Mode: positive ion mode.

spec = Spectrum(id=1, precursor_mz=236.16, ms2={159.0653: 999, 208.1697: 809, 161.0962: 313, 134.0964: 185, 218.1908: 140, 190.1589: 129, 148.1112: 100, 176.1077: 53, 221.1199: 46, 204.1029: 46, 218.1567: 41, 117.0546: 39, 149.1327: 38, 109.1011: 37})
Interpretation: No formula scored well. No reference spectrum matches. RT 436 s.

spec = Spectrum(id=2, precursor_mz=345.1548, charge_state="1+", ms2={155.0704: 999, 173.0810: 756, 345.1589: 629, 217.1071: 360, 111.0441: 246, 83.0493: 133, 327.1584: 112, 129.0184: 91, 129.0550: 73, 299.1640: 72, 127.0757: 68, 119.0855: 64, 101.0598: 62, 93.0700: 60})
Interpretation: Possibly a dimer of the ion at 173.0810. Small ions: 173.0810 C8H13O4+, 155.0704 C8H11O3+, 129.0550 C6H9O3+, 129.0184 C5H5O4+, 127.0757 C7H11O2+, 119.0855 C9H11+, 111.0441 C6H7O2+, 101.0598 C5H9O2+, 93.0700 C7H9+, 83.0493 C5H7O+. No formula scored well. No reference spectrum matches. RT 452 s.

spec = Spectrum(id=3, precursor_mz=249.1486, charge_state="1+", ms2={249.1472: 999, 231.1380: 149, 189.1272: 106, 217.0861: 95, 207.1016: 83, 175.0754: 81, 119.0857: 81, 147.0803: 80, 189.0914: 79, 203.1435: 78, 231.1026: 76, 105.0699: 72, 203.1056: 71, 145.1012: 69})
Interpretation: Small ions: 145.1012 C11H13+, 119.0857 C9H11+, 105.0699 C8H9+. No formula scored well. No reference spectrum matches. RT 437 s.

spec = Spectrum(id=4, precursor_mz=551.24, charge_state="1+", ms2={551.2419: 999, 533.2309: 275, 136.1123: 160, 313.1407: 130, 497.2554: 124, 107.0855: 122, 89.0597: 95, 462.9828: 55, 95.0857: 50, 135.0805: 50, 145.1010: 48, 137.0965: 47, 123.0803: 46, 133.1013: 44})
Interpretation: Small ions: 145.1010 C11H13+, 137.0965 C9H13O+, 136.1123 C9H14N+, 135.0805 C9H11O+, 133.1013 C10H13+, 123.0803 C8H11O+, 107.0855 C8H11+, 95.0857 C7H11+, 89.0597 C4H9O2+. Often a marker: 89.0597 (polyethylene glycol unit); isomers are possible. No formula scored well. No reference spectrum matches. RT 454 s.

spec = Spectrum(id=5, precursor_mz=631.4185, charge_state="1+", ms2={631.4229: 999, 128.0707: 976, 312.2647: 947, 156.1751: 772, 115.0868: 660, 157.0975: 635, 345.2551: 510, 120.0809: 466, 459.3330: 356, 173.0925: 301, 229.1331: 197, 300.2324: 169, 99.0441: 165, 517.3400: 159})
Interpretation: Small ions: 173.0925 C7H13N2O3+, 157.0975 C7H13N2O2+, 156.1751 C10H22N+, 128.0707 C6H10NO2+, 120.0809 C8H10N+, 115.0868 C5H11N2O+, 99.0441 C5H7O2+. Often a marker: 120.0809 (phenylalanine immonium); isomers are possible. No formula scored well. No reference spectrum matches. RT 475 s.

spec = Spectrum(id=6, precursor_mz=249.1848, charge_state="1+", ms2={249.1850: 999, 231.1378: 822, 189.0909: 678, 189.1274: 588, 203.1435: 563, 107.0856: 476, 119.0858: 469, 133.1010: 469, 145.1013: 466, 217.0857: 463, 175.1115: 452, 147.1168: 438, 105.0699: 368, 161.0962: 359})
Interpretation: Small ions: 147.1168 C11H15+, 145.1013 C11H13+, 133.1010 C10H13+, 119.0858 C9H11+, 107.0856 C8H11+, 105.0699 C8H9+. No formula scored well. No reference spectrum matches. RT 490 s.

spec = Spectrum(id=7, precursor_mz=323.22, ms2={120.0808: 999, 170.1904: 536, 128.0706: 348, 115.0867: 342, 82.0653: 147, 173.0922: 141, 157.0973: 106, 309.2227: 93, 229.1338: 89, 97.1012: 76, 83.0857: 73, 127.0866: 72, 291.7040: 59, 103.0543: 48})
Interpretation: Small ions: 170.1904 C11H24N+, 120.0808 C8H10N+, 115.0867 C5H11N2O+, 97.1012 C7H13+, 83.0857 C6H11+, 82.0653 C5H8N+. Often a marker: 120.0808 (phenylalanine immonium); isomers are possible. No formula scored well. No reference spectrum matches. RT 499 s.

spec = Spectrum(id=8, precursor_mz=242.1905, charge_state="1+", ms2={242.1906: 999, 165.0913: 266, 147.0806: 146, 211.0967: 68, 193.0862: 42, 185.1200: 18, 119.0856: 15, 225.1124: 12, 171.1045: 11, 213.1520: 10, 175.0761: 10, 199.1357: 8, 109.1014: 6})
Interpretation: Small ions: 119.0856 C9H11+. No formula scored well. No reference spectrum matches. RT 483 s.

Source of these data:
Source given for the study: environmental samples
MS platform: Q Exactive
Extract: solid-phase extraction (PPL)
Setting: coral reef, Moorea
Material: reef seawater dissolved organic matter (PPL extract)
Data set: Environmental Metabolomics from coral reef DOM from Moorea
